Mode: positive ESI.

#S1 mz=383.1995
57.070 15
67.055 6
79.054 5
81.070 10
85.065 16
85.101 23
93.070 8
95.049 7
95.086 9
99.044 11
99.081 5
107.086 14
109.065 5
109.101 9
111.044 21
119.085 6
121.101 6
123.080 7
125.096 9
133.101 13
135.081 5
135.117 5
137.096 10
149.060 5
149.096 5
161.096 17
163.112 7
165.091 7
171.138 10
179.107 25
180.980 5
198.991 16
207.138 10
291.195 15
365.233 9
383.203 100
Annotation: Fragments with one fitting formula: 135.117 C10H15+, 133.101 C10H13+, 121.101 C9H13+, 119.085 C9H11+, 109.101 C8H13+, 107.086 C8H11+, 95.086 C7H11+, 93.070 C7H9+, 85.101 C6H13+, 81.070 C6H9+, 79.054 C6H7+, 67.055 C5H7+, 57.070 C4H9+. Candidate ion formulas, none certain: C27H27O2+ (score 0.44, explains 85%); C19H31N2O4S+ (score 0.11, explains 90%). tR 208 s.

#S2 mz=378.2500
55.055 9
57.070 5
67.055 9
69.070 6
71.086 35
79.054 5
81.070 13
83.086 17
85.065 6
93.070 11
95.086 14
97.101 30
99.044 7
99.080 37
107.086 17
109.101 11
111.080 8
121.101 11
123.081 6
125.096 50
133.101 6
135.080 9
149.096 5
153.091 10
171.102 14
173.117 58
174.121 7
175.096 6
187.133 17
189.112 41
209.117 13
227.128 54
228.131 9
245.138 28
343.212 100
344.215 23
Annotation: Ion formula probably C18H36NO7+. Estimated probability 0.70. tR 208 s.
Peak formulas, by exact mass: 343.212 C18H31O6+ (loss of H2O + NH3); 245.138 C12H21O5+; 189.112 C9H17O4+; 187.133 C10H19O3+; 175.096 C8H15O4+; 173.117 C9H17O3+; 171.102 C9H15O3+; 153.091 C9H13O2+; 149.096 C10H13O+; 135.080 C9H11O+; 133.101 C10H13+; 125.096 C8H13O+; 123.081 C8H11O+; 121.101 C9H13+; 111.080 C7H11O+; 109.101 C8H13+; 107.086 C8H11+; 99.080 C6H11O+; 99.044 C5H7O2+; 97.101 C7H13+; 95.086 C7H11+; 93.070 C7H9+; 85.065 C5H9O+; 83.086 C6H11+; 81.070 C6H9+; 79.054 C6H7+; 71.086 C5H11+; 69.070 C5H9+; 67.055 C5H7+; 57.070 C4H9+; 55.055 C4H7+

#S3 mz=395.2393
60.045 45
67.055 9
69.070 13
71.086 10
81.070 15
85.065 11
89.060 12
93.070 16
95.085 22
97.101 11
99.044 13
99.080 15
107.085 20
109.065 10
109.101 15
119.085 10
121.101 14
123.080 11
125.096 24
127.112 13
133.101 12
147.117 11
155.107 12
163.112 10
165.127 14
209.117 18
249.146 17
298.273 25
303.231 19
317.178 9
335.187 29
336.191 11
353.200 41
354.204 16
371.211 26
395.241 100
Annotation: Fragments with one fitting formula: 147.117 C11H15+, 133.101 C10H13+, 121.101 C9H13+, 119.085 C9H11+, 109.101 C8H13+, 107.085 C8H11+, 97.101 C7H13+, 95.085 C7H11+, 93.070 C7H9+, 89.060 C4H9O2+, 81.070 C6H9+, 71.086 C5H11+, 69.070 C5H9+, 67.055 C5H7+, 60.045 C2H6NO+. tR 209 s.

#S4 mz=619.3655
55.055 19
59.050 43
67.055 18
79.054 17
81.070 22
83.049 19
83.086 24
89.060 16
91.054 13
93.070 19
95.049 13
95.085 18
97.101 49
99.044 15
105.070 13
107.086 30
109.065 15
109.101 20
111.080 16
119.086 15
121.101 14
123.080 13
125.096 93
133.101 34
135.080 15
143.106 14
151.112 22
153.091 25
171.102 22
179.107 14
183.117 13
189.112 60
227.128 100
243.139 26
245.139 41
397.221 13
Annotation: Ion formula probably C31H55O12+. This ion alone may not settle the call. Estimated probability 0.68. tR 209 s.
Peak formulas, by exact mass: 397.221 C21H33O7+; 245.139 C12H21O5+; 243.139 C16H19O2+; 227.128 C12H19O4+; 189.112 C9H17O4+; 183.117 C14H15+; 179.107 C11H15O2+; 171.102 C9H15O3+; 153.091 C9H13O2+; 151.112 C10H15O+; 143.106 C8H15O2+; 135.080 C9H11O+; 133.101 C10H13+; 125.096 C8H13O+; 123.080 C8H11O+; 121.101 C9H13+; 119.086 C9H11+; 111.080 C7H11O+; 109.101 C8H13+; 109.065 C7H9O+; 107.086 C8H11+; 105.070 C8H9+; 99.044 C5H7O2+; 97.101 C7H13+; 95.085 C7H11+; 95.049 C6H7O+; 93.070 C7H9+; 91.054 C7H7+; 89.060 C4H9O2+; 83.086 C6H11+; 83.049 C5H7O+; 81.070 C6H9+; 79.054 C6H7+; 67.055 C5H7+; 59.050 C3H7O+; 55.055 C4H7+

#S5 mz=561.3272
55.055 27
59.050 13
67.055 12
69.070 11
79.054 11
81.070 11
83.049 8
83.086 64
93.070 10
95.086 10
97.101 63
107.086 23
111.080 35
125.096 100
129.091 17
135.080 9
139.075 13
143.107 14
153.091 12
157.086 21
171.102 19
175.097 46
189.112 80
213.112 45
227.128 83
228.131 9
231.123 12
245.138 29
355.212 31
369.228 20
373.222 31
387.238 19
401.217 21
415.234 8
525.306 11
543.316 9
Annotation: Ion formula probably C28H49O11+. tR 209 s.
Peak formulas, by exact mass: 543.316 C28H47O10+ (loss of H2O); 525.306 C28H45O9+ (loss of 2 H2O); 415.234 C21H35O8+; 401.217 C20H33O8+; 387.238 C20H35O7+; 373.222 C19H33O7+; 369.228 C20H33O6+; 355.212 C19H31O6+; 245.138 C12H21O5+; 231.123 C11H19O5+; 227.128 C12H19O4+; 213.112 C11H17O4+; 189.112 C9H17O4+; 175.097 C8H15O4+; 171.102 C9H15O3+; 157.086 C8H13O3+; 153.091 C9H13O2+; 143.107 C8H15O2+; 139.075 C8H11O2+; 135.080 C9H11O+; 129.091 C7H13O2+; 125.096 C8H13O+; 111.080 C7H11O+; 107.086 C8H11+; 97.101 C7H13+; 95.086 C7H11+; 93.070 C7H9+; 83.086 C6H11+; 83.049 C5H7O+; 81.070 C6H9+; 79.054 C6H7+; 69.070 C5H9+; 67.055 C5H7+; 59.050 C3H7O+; 55.055 C4H7+

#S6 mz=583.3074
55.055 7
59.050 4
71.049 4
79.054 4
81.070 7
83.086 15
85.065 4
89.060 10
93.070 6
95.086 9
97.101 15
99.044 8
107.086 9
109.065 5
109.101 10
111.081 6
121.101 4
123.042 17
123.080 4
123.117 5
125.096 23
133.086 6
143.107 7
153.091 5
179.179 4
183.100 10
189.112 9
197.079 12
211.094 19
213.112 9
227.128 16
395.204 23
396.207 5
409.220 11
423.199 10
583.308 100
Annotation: Ion formula probably C28H48NaO11+. Estimated probability 0.57. tR 209 s.
Peak formulas, by exact mass: 583.308 precursor; 423.199 C20H32NaO8+; 227.128 C12H19O4+; 213.112 C11H17O4+; 211.094 C9H16NaO4+; 197.079 C8H14NaO4+; 189.112 C9H17O4+; 183.100 C8H16NaO3+; 179.179 C13H23+; 153.091 C9H13O2+; 143.107 C8H15O2+; 133.086 C6H13O3+; 125.096 C8H13O+; 123.117 C9H15+; 123.080 C8H11O+; 123.042 C5H8NaO2+; 121.101 C9H13+; 111.081 C7H11O+; 109.101 C8H13+; 109.065 C7H9O+; 107.086 C8H11+; 99.044 C5H7O2+; 97.101 C7H13+; 95.086 C7H11+; 93.070 C7H9+; 89.060 C4H9O2+; 85.065 C5H9O+; 83.086 C6H11+; 81.070 C6H9+; 79.054 C6H7+; 71.049 C4H7O+; 59.050 C3H7O+; 55.055 C4H7+

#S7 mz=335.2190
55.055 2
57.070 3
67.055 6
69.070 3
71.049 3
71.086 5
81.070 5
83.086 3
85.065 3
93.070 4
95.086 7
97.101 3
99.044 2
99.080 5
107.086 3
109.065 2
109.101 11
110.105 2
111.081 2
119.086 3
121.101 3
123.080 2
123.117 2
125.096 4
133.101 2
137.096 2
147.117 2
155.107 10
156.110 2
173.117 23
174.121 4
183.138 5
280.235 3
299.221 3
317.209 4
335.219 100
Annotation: Precursor loses H2O to 317.209. Fragments with one fitting formula: 133.101 C10H13+, 123.117 C9H15+, 121.101 C9H13+, 119.086 C9H11+, 109.101 C8H13+, 107.086 C8H11+, 97.101 C7H13+, 95.086 C7H11+, 93.070 C7H9+, 83.086 C6H11+, 81.070 C6H9+, 71.086 C5H11+, 69.070 C5H9+, 67.055 C5H7+, 57.070 C4H9+, 55.055 C4H7+. Candidate ion formulas, none certain: C15H31N2O6+ (score 0.20, explains 92%); C18H32NaO4+ (score 0.16, explains 96%). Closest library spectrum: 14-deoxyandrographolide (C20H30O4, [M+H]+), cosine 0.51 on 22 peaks; too weak to name it. tR 209 s.

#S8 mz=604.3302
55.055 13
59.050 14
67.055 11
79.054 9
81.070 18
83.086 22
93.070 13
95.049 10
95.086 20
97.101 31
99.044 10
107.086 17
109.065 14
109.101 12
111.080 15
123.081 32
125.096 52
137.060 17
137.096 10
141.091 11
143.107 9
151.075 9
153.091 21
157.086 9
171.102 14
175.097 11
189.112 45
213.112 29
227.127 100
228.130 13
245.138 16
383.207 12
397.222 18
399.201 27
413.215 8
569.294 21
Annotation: Ion C29H50NO12+, likely [M+NH4]+ of C29H46O12; structure open. This scan alone may not settle the call. Estimated probability 0.82. tR 210 s.
Peak formulas, by exact mass: 569.294 C29H45O11+ (loss of H2O + NH3); 413.215 C21H33O8+; 399.201 C20H31O8+; 397.222 C21H33O7+; 383.207 C20H31O7+; 245.138 C12H21O5+; 227.127 C12H19O4+; 213.112 C11H17O4+; 189.112 C9H17O4+; 175.097 C8H15O4+; 171.102 C9H15O3+; 157.086 C8H13O3+; 153.091 C9H13O2+; 151.075 C9H11O2+; 143.107 C8H15O2+; 141.091 C8H13O2+; 137.096 C9H13O+; 137.060 C8H9O2+; 125.096 C8H13O+; 123.081 C8H11O+; 111.080 C7H11O+; 109.101 C8H13+; 109.065 C7H9O+; 107.086 C8H11+; 99.044 C5H7O2+; 97.101 C7H13+; 95.086 C7H11+; 95.049 C6H7O+; 93.070 C7H9+; 83.086 C6H11+; 81.070 C6H9+; 79.054 C6H7+; 67.055 C5H7+; 59.050 C3H7O+; 55.055 C4H7+

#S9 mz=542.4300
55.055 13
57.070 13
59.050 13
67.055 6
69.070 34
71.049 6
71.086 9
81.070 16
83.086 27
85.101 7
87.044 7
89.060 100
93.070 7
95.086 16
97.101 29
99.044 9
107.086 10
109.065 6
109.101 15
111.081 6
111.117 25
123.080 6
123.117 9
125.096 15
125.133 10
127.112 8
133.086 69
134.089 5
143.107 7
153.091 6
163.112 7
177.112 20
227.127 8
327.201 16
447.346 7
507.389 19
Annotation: Ion C27H60NO9+, likely [M+NH4]+ of C27H56O9; structure open. Class: Organooxygen compounds. Estimated probability 0.95. tR 210 s.
Possible structures for C27H56O9 [M+NH4]+ (probability): CCCCCCCCCCCC(O)COCCOCCOCCOCCOCCOCCOCCO (in silico) 9%; CCCCCCCCCCCCOCOCCOCCOCCOCCOCCOCCOCCO 5%; something else 86%
Peak formulas, by exact mass: 507.389 C27H55O8+ (loss of H2O + NH3); 327.201 C14H31O8+; 227.127 C12H19O4+; 177.112 C8H17O4+; 163.112 C11H15O+; 153.091 C9H13O2+; 143.107 C8H15O2+; 133.086 C6H13O3+; 127.112 C8H15O+; 125.133 C9H17+; 125.096 C8H13O+; 123.117 C9H15+; 123.080 C8H11O+; 111.117 C8H15+; 111.081 C7H11O+; 109.101 C8H13+; 109.065 C7H9O+; 107.086 C8H11+; 99.044 C5H7O2+; 97.101 C7H13+; 95.086 C7H11+; 93.070 C7H9+; 89.060 C4H9O2+; 87.044 C4H7O2+; 85.101 C6H13+; 83.086 C6H11+; 81.070 C6H9+; 71.086 C5H11+; 71.049 C4H7O+; 69.070 C5H9+; 67.055 C5H7+; 59.050 C3H7O+; 57.070 C4H9+; 55.055 C4H7+

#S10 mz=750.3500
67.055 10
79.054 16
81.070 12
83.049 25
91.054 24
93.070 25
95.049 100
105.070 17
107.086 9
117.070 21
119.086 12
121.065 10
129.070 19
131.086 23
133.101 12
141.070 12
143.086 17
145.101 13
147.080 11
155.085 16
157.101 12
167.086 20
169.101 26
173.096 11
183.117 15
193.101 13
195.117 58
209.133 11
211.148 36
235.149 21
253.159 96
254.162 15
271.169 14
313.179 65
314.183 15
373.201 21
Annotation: Ion C34H56NO17+, likely [M+NH4]+ of C34H52O17; structure open. Estimated probability 0.75. tR 210 s.
Peak formulas, by exact mass: 373.201 C22H29O5+; 313.179 C20H25O3+; 271.169 C18H23O2+; 253.159 C18H21O+; 235.149 C18H19+; 211.148 C16H19+; 209.133 C16H17+; 195.117 C15H15+; 193.101 C15H13+; 183.117 C14H15+; 173.096 C12H13O+; 169.101 C13H13+; 167.086 C13H11+; 157.101 C12H13+; 155.085 C12H11+; 147.080 C10H11O+; 145.101 C11H13+; 143.086 C11H11+; 141.070 C11H9+; 133.101 C10H13+; 131.086 C10H11+; 129.070 C10H9+; 121.065 C8H9O+; 119.086 C9H11+; 117.070 C9H9+; 107.086 C8H11+; 105.070 C8H9+; 95.049 C6H7O+; 93.070 C7H9+; 91.054 C7H7+; 83.049 C5H7O+; 81.070 C6H9+; 79.054 C6H7+; 67.055 C5H7+

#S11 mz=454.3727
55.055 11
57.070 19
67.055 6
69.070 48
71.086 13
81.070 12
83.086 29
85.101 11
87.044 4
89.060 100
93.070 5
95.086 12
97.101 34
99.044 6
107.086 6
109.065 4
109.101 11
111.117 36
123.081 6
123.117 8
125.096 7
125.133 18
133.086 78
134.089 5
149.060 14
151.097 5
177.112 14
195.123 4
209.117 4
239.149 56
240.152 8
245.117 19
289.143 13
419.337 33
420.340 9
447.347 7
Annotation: Ion C23H52NO7+, likely [M+NH4]+ of C23H48O7; structure open. Estimated probability 0.84. tR 211 s.
Peak formulas, by exact mass: 419.337 C23H47O6+ (loss of H2O + NH3); 239.149 C10H23O6+; 209.117 C12H17O3+; 195.123 C8H19O5+; 177.112 C8H17O4+; 151.097 C6H15O4+; 149.060 C9H9O2+; 133.086 C6H13O3+; 125.133 C9H17+; 125.096 C8H13O+; 123.117 C9H15+; 123.081 C8H11O+; 111.117 C8H15+; 109.101 C8H13+; 109.065 C7H9O+; 107.086 C8H11+; 99.044 C5H7O2+; 97.101 C7H13+; 95.086 C7H11+; 93.070 C7H9+; 89.060 C4H9O2+; 87.044 C4H7O2+; 85.101 C6H13+; 83.086 C6H11+; 81.070 C6H9+; 71.086 C5H11+; 69.070 C5H9+; 67.055 C5H7+; 57.070 C4H9+; 55.055 C4H7+

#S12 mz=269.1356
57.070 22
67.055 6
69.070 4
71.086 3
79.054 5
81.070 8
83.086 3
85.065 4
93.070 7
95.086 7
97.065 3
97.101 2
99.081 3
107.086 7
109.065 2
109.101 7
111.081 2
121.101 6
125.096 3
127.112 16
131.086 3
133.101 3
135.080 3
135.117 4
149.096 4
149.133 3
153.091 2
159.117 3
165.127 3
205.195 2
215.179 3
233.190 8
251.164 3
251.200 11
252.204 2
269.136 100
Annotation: Ion formula probably C12H22NaO5+. Estimated probability 0.59. tR 211 s.
Peak formulas, by exact mass: 269.136 precursor; 165.127 C11H17O+; 153.091 C9H13O2+; 149.133 C11H17+; 149.096 C10H13O+; 135.117 C10H15+; 135.080 C9H11O+; 133.101 C10H13+; 131.086 C10H11+; 127.112 C8H15O+; 125.096 C8H13O+; 121.101 C9H13+; 111.081 C7H11O+; 109.101 C8H13+; 109.065 C7H9O+; 107.086 C8H11+; 99.081 C6H11O+; 97.101 C7H13+; 97.065 C6H9O+; 95.086 C7H11+; 93.070 C7H9+; 85.065 C5H9O+; 83.086 C6H11+; 81.070 C6H9+; 79.054 C6H7+; 71.086 C5H11+; 69.070 C5H9+; 67.055 C5H7+; 57.070 C4H9+

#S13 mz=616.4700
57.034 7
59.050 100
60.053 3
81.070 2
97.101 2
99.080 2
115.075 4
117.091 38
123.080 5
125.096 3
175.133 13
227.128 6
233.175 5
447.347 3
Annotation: Candidate ion formulas, none certain: C34H67NO6P+ (score 0.50, explains 89%). If right, neutral C34H66NO6P, [M+H]+. Under C34H67NO6P+: peaks explained: 175.133 C9H19O3+, 123.080 C8H11O+, 117.091 C6H13O2+, 59.050 C3H7O+, 57.034 C3H5O+. tR 211 s.

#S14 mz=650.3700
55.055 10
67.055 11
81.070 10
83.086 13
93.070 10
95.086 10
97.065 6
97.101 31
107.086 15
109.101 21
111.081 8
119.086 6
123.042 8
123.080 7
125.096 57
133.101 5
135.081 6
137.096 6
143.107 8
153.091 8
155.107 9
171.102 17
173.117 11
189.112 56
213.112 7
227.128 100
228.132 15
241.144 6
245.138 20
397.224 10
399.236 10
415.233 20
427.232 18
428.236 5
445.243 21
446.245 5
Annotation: Ion formula probably C31H56NO13+. tR 212 s.
Peak formulas, by exact mass: 445.243 C22H37O9+; 427.232 C22H35O8+; 415.233 C21H35O8+; 399.236 C21H35O7+; 397.224 C21H33O7+; 245.138 C12H21O5+; 241.144 C13H21O4+; 227.128 C12H19O4+; 213.112 C11H17O4+; 189.112 C9H17O4+; 173.117 C9H17O3+; 171.102 C9H15O3+; 155.107 C9H15O2+; 153.091 C9H13O2+; 143.107 C8H15O2+; 137.096 C9H13O+; 135.081 C9H11O+; 133.101 C10H13+; 125.096 C8H13O+; 123.080 C8H11O+; 119.086 C9H11+; 111.081 C7H11O+; 109.101 C8H13+; 107.086 C8H11+; 97.101 C7H13+; 97.065 C6H9O+; 95.086 C7H11+; 93.070 C7H9+; 83.086 C6H11+; 81.070 C6H9+; 67.055 C5H7+; 55.055 C4H7+

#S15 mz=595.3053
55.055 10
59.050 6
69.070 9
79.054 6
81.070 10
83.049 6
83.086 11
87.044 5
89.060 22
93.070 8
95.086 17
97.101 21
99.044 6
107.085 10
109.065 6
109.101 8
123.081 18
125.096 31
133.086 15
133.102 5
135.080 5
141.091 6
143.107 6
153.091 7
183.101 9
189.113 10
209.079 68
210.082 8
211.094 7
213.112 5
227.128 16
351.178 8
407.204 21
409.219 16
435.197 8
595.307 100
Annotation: Fragments with one fitting formula: 133.102 C10H13+, 109.101 C8H13+, 107.085 C8H11+, 97.101 C7H13+, 95.086 C7H11+, 93.070 C7H9+, 89.060 C4H9O2+, 87.044 C4H7O2+, 83.086 C6H11+, 81.070 C6H9+, 79.054 C6H7+, 69.070 C5H9+, 59.050 C3H7O+, 55.055 C4H7+. Candidate ion formulas, none certain: C29H48NaO11+ (score 0.08, explains 100%). tR 212 s.

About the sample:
Source: Homo sapiens
Acquired on: Q Exactive
Sample: time: day 2; material: oral cavity swab; method: C18 reverse phase, positive ESI, Q Exactive; extract: ethanol-water (9:1)
Repository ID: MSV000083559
